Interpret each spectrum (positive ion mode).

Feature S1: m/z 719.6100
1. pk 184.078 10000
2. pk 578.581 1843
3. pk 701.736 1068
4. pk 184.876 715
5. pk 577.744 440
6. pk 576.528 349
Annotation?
Likely formula C40H83N2O6P ([M+H]+, ion C40H84N2O6P+). This scan alone may not settle the call. Confidence 0.71. tR 54.3 min.

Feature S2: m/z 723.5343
1. pk 540.475 10000
2. pk 664.467 2357 "C36H68NNaO6P+ (loss of C3H9N)"
3. pk 146.982 1892 "C2H5NaO4P+"
4. pk 500.482 409
5. pk 184.073 331
6. pk 518.492 264
Which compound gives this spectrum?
A weak lead: SM 34:2;O2, C39H77N2O6P, [M+Na]+. This scan alone may not settle the call. Confidence 0.63. tR 46.3 min.

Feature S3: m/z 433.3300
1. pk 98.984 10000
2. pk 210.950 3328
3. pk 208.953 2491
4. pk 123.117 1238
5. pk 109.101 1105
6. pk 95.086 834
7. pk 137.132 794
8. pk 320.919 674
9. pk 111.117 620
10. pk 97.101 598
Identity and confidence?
Low-mass fragments fit 123.117 C9H15+, 111.117 C8H15+, 109.101 C8H13+, 97.101 C7H13+, 95.086 C7H11+. tR 51.8 min.

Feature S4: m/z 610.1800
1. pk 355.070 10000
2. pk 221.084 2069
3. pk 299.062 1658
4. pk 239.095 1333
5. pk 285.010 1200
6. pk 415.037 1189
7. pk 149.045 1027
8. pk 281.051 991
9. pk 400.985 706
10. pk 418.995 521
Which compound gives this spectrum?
Likely siloxane background ion. This scan alone may not settle the call. Confidence 0.93. tR 58.0 min.

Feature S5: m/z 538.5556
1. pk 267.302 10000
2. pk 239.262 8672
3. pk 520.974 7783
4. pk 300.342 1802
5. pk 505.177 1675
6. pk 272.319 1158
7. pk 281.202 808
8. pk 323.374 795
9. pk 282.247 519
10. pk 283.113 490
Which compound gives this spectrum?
The ion is C35H72NO2+. This scan alone may not settle the call. Some main peaks are unassigned, so the spectrum may be mixed. tR 60.1 min.

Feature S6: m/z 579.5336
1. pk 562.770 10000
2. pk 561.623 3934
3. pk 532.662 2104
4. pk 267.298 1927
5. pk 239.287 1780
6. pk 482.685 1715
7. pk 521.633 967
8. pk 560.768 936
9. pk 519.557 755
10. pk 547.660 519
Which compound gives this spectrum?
The ion is C37H71O4+. This scan alone may not settle the call. tR 52.6 min.

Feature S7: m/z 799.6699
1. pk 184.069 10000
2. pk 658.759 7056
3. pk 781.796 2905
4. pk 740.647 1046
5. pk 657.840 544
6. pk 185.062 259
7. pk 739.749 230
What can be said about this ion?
Ion formula probably C46H92N2O6P+. tR 60.9 min.

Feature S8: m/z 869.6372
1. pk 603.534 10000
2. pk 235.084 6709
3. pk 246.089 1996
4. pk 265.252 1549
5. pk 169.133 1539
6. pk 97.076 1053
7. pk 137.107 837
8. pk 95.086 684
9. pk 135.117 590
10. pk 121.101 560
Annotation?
Low-mass fragments fit 137.107 C8H13N2+, 135.117 C10H15+, 121.101 C9H13+, 97.076 C5H9N2+, 95.086 C7H11+. tR 52.5 min.

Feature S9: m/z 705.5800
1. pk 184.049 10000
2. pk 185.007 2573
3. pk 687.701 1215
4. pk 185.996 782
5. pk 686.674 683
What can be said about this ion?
Ranked ion formulas (unconfirmed): C40H82O7P+ (score 0.24, explains 75%). tR 50.4 min.

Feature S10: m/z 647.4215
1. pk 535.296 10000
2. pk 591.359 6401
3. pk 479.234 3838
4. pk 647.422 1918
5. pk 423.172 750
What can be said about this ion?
Neutral losses: C4H8 to 591.359. Ranked ion formulas (unconfirmed): C30H63O14+ (score 0.19, explains 96%). tR 57.3 min.

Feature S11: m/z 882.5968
1. pk 184.022 10000 "C7H6NO5+"
2. pk 627.607 1248 "C43H79O2+"
3. pk 795.631 1225
4. pk 570.444 522
5. pk 606.698 481
6. pk 605.664 442
7. pk 552.478 405
8. pk 626.640 402
9. pk 864.750 378
10. pk 277.118 349
Annotation?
Ion formula probably C52H85NO8P+. This scan alone may not settle the call. Confidence 0.69. tR 51.3 min.

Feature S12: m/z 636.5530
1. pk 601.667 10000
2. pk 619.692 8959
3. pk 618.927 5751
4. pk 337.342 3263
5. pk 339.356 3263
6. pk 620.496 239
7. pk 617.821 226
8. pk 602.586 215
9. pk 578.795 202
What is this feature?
Ion formula probably C39H74NO5+. This scan alone may not settle the call. tR 59.6 min.

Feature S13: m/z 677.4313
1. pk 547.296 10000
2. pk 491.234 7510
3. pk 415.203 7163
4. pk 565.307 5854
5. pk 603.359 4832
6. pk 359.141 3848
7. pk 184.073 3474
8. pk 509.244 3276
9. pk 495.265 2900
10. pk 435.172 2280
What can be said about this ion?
Ranked ion formulas (unconfirmed): C42H62O5P+ (score 0.12, explains 100%). tR 52.0 min.

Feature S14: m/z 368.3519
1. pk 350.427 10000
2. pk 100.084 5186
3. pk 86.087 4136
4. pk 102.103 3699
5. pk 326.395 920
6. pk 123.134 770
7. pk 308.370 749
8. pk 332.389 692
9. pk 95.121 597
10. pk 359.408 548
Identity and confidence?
The ion is C23H46NO2+. This scan alone may not settle the call. Some main peaks are unassigned, so the spectrum may be mixed. tR 50.9 min.

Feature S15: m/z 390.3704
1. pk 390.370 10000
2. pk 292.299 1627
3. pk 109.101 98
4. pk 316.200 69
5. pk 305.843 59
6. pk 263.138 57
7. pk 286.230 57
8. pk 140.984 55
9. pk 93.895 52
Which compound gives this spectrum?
Low-mass fragments fit 109.101 C8H13+. Ranked ion formulas (unconfirmed): C26H48NO+ (score 0.35, explains 52%). tR 54.0 min.

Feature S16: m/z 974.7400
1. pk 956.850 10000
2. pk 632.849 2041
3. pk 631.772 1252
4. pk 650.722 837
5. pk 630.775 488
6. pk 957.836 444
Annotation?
Ion formula probably C54H102NO13+. The selected precursor is its M+2 isotope peak. tR 60.0 min.

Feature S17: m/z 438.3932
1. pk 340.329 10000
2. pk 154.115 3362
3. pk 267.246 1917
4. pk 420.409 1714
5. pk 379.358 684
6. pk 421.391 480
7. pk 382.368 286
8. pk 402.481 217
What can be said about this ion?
The ion is C27H52NO3+. This scan alone may not settle the call. Some main peaks are unassigned, so the spectrum may be mixed. tR 49.1 min.

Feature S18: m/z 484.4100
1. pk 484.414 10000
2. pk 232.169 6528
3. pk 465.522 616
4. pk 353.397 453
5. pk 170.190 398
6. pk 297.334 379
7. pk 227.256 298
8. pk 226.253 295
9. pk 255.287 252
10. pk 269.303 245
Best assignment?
Ranked ion formulas (unconfirmed): C32H54NO2+ (score 0.62, explains 55%). Top candidate: [M+H]+ of C32H53NO2. Under C32H54NO2+: peaks explained: 232.169 C15H22NO+, 226.253 C15H32N+, 170.190 C11H24N+. tR 63.0 min.

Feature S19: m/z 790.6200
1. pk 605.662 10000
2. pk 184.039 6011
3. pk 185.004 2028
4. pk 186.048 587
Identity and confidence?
Ion formula probably C47H84NO8+. This scan alone may not settle the call. Some main peaks are unassigned, so the spectrum may be mixed. tR 60.2 min.

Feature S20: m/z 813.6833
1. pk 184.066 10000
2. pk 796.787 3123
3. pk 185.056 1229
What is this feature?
Probably SM 42:2;O2, C47H93N2O6P, as [M+H]+. This scan alone may not settle the call. Confidence 0.78. tR 61.2 min.

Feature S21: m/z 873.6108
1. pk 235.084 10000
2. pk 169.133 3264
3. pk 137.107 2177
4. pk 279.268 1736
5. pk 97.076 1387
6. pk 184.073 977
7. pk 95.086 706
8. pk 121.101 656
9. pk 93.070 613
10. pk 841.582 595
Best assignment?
Low-mass fragments fit 137.107 C8H13N2+, 97.076 C5H9N2+, 95.086 C7H11+, 93.070 C7H9+. tR 50.3 min.

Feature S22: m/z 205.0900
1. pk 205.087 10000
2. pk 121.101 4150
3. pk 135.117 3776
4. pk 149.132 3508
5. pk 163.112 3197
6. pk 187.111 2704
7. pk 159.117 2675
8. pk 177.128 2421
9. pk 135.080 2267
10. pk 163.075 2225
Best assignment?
Ion formula probably C9H17O3S+. This spectrum alone may not be enough to confirm it. tR 46.4 min.

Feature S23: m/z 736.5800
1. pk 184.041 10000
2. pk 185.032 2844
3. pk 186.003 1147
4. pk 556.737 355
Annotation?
Ion formula probably C40H83NO8P+. This scan alone may not settle the call. tR 56.2 min.

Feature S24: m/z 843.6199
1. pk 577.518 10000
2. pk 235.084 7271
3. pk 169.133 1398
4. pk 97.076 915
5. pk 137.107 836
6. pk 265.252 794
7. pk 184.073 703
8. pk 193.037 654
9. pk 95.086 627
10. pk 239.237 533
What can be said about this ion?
Low-mass fragments fit 137.107 C8H13N2+, 97.076 C5H9N2+, 95.086 C7H11+. tR 52.0 min.

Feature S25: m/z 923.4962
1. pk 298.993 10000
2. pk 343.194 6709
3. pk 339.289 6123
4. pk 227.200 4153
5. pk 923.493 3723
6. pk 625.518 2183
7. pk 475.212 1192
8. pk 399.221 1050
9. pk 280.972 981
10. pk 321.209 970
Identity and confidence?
No confident match or formula. tR 46.2 min.

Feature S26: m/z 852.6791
1. pk 283.263 10000 "C18H35O2+"
2. pk 227.200 9570 "C14H27O2+"
3. pk 255.232 3267 "C16H31O2+"
4. pk 368.352 1365 "C23H46NO2+"
5. pk 369.355 1178
6. pk 123.117 421 "C9H15+"
7. pk 184.073 411
8. pk 202.107 375
9. pk 311.294 282
Which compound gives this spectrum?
Ion formula probably C46H94NO12+. Confidence 0.50. tR 50.4 min.
Ranked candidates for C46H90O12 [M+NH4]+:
CCCCCCCCCCCCCCCC(=O)OCCOCCOCCOCCOCCOCCOCCOCCOCCOC(=O)CCCCCCCCCCC 0.45
something else 0.55

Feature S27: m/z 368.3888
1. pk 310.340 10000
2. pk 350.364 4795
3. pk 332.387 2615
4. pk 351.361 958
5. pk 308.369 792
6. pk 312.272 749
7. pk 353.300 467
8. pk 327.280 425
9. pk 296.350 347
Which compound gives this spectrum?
Ion formula probably C24H50NO+. tR 47.4 min.

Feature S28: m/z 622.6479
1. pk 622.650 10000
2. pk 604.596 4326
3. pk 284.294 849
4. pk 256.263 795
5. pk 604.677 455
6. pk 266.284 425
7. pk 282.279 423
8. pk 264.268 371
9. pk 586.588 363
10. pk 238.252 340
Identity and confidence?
Ion formula probably C41H84NO2+. tR 62.6 min.

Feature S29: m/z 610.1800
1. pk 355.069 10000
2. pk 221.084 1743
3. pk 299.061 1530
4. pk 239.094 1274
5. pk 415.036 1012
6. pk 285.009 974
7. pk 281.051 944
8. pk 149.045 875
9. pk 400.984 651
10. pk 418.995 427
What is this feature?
Likely siloxane background ion. This scan alone may not settle the call. Confidence 0.88. tR 48.9 min.

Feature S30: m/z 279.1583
1. pk 149.023 10000 "C8H5O3+"
2. pk 279.156 448 "precursor"
3. pk 109.101 222
4. pk 261.218 211
Annotation?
Tentatively Dibutyl phthalate, CCCCOC(=O)c1ccccc1C(=O)OCCCC or a related isomer (C16H22O4, [M+H]+). Confidence 0.52. tR 51.7 min.
Ranked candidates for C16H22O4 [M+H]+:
Dibutyl phthalate, CCCCOC(=O)c1ccccc1C(=O)OCCCC 0.52
Diisobutyl phthalate, CC(C)COC(=O)c1ccccc1C(=O)OCC(C)C 0.07
MEHP, CCCCC(CC)COC(=O)c1ccccc1C(=O)O 0.05
something else 0.36

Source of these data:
Sample origin: Homo sapiens
Instrument: LTQ Orbitrap Velos
Time: 12 h
Treatment: icMERS-CoV infection
Material: primary lung fibroblasts
Method: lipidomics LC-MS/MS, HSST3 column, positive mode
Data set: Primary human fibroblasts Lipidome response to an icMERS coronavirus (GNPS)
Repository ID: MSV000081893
